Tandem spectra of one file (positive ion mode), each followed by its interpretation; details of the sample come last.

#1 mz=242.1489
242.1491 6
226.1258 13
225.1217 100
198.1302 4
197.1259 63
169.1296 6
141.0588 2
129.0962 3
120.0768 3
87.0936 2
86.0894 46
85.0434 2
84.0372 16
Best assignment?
Ion C11H20N3O3+, likely [M+H]+ of C11H19N3O3; structure open. Some main peaks are unassigned, so the spectrum may be mixed. RT 65 s.

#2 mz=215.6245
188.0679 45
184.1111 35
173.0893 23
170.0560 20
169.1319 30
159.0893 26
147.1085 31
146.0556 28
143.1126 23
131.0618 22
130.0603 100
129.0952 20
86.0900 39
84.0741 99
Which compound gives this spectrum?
Formula: undetermined. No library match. RT 66 s.

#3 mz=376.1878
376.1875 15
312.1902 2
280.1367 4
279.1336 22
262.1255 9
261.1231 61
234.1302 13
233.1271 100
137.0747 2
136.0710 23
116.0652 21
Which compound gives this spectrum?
[M+H]+ of C19H25N3O5; probably Pro-Tyr-Pro, O=C(NC(Cc1ccc(O)cc1)C(=O)N1CCCC1C(=O)O)C1CCCN1 or a near isomer. RT 66 s.
Chance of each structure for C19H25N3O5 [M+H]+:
- Pro-Tyr-Pro, O=C(NC(Cc1ccc(O)cc1)C(=O)N1CCCC1C(=O)O)C1CCCN1 (0.74)
- other (0.26)
Peak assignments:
- 376.1875: C19H26N3O5+ (precursor)
- 279.1336: C14H19N2O4+
- 261.1231: C14H17N2O3+
- 233.1271: C13H17N2O2+
- 136.0710: C3H10N3O3+

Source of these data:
Source given for the study: Homo sapiens
MS platform: maXis
This injection: extract: SPE, 100% methanol elution; medium: tryptic soy broth; setting: aerobic; material: culture supernatant; strain: Pseudomonas sp. HPB0071; method: C18 reverse phase, positive ESI, maXis Impact HD
Data set: HMP cultures full set
Tags: bacteria, cultures, gut
